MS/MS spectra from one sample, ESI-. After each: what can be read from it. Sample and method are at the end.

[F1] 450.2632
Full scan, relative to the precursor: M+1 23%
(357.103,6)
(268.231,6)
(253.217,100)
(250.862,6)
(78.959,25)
Best ion formula, uncertain: C21H41NO7P-. May be an in-source fragment. tR 1.8 min. Energy setting: 77.
Peak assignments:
- 78.959 = O3P-
- 253.217 = C16H29O2-

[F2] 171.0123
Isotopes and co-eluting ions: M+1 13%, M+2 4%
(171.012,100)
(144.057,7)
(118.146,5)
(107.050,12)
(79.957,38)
Likely p-Toluenesulfonic acid, Cc1ccc(S(=O)(=O)O)cc1 (C7H8O3S, [M-H]-). tR 1.7 min. Energy setting: 77.
Structure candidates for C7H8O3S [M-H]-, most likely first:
- p-Toluenesulfonic acid, Cc1ccc(S(=O)(=O)O)cc1 (0.73)
- 2-Methylbenzenesulfonic acid, Cc1ccccc1S(=O)(=O)O (0.14)
- cyclohexa-2,5-dien-1-ylidenemethanesulfonic acid, O=S(=O)(O)C=C1C=CCC=C1 (0.04)
- 3-methylbenzenesulfonic acid, Cc1cccc(S(=O)(=O)O)c1 (0.04)
- none of these (0.05)
Peak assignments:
- 107.050 = C7H7O- (loss of O2S)
- 171.012 = C7H7O3S- precursor

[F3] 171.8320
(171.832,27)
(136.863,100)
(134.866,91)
Likely inorganic or metal-containing ion. A better scan would help confirm this. tR 1.7 min. Energy setting: 77.

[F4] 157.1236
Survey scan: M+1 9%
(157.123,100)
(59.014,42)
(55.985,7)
Ion C9H17O2-, likely [M-H]- of C9H18O2; structure open. A better scan would help confirm this. tR 1.7 min. Energy setting: 77.
Structure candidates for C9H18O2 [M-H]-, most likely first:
- Heptyl acetate, CCCCCCCOC(C)=O (0.26)
- none of these (0.74)
Peak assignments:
- 59.014 = C2H3O2- (loss of C7H14)
- 157.123 = C9H17O2- precursor

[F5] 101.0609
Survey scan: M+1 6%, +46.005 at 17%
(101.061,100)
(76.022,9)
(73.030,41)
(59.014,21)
Ion C5H9O2-, likely [M-H]- of C5H10O2; structure open. tR 1.8 min. Energy setting: 77.
Structure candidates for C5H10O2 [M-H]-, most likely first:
- 2-methylcyclobutane-1,1-diol, CC1CCC1(O)O (0.47)
- Ethyl propionate, CCOC(=O)CC (0.11)
- Butyl formate, CCCCOC=O (0.04)
- none of these (0.38)
Peak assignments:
- 59.014 = C2H3O2- (loss of C3H6)
- 73.030 = C3H5O2- (loss of C2H4)
- 101.061 = C5H9O2- precursor

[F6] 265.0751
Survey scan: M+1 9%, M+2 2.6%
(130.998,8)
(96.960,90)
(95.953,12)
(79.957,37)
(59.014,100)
Best ion formula, uncertain: C10H17O6S-. A better scan would help confirm this. tR 1.7 min. Energy setting: 77.
Peak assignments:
- 59.014 = C2H3O2-
- 96.960 = HO4S-

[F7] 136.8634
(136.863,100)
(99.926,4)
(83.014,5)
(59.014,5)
Likely inorganic or metal-containing ion. A better scan would help confirm this. tR 1.8 min. Energy setting: 77.

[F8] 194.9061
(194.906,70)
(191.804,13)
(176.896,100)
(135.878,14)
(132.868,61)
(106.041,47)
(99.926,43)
Likely inorganic or metal-containing ion. The spectrum may be mixed. tR 1.8 min. Energy setting: 77.

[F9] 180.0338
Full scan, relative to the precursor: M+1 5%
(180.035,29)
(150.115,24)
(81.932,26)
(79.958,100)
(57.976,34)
[M-H]- of C5H11NO4S; a weak lead is Acamprosate, CC(=O)NCCCS(=O)(=O)O or something close to it. tR 1.8 min. Energy setting: 77.
Structure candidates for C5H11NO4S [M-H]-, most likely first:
- Acamprosate, CC(=O)NCCCS(=O)(=O)O (0.48)
- 2-(propanoylamino)ethanesulfonic acid, CCC(=O)NCCS(=O)(=O)O (0.13)
- none of these (0.39)
Peak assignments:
- 57.976 = CNS-
- 180.035 = C5H10NO4S- precursor

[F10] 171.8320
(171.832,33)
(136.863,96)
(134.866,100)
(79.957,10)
Likely inorganic or metal-containing ion. A better scan would help confirm this. tR 1.8 min. Energy setting: 77.

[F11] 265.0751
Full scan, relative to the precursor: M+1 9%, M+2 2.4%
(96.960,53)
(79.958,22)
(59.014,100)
Best ion formula, uncertain: C10H17O6S-. A better scan would help confirm this. tR 1.8 min. Energy setting: 77.
Peak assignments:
- 59.014 = C2H3O2-
- 96.960 = HO4S-

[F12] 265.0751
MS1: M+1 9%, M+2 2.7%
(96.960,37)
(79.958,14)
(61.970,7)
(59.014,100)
Ion C10H17O6S-, likely [M-H]- of C10H18O6S; structure open. A better scan would help confirm this. tR 1.8 min. Energy setting: 77.
Peak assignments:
- 59.014 = C2H3O2-
- 96.960 = HO4S-

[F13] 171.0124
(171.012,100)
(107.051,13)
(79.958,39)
Likely p-Toluenesulfonic acid, Cc1ccc(S(=O)(=O)O)cc1 (C7H8O3S, [M-H]-). Class: Benzene and substituted derivatives. The spectrum may be mixed. tR 1.8 min. Energy setting: 77.
Structure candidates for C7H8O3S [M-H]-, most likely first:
- p-Toluenesulfonic acid, Cc1ccc(S(=O)(=O)O)cc1 (0.88)
- 2-Methylbenzenesulfonic acid, Cc1ccccc1S(=O)(=O)O (0.05)
- none of these (0.07)
Peak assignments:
- 107.051 = C7H7O- (loss of O2S)
- 171.012 = C7H7O3S- precursor

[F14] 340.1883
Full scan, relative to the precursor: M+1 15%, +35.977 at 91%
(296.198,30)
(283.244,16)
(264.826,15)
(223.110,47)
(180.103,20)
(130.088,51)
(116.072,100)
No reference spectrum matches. No confident formula. Neutral losses: CO2 to 296.198. tR 1.8 min. Energy setting: 77.

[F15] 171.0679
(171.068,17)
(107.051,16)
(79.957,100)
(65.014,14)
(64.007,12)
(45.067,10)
Ion formula C9H7N4-; adduct and structure open. A better scan would help confirm this. The spectrum may be mixed. tR 1.7 min. Energy setting: 77.

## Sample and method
Instrument: Thermo Orbitrap Exploris 240
Sample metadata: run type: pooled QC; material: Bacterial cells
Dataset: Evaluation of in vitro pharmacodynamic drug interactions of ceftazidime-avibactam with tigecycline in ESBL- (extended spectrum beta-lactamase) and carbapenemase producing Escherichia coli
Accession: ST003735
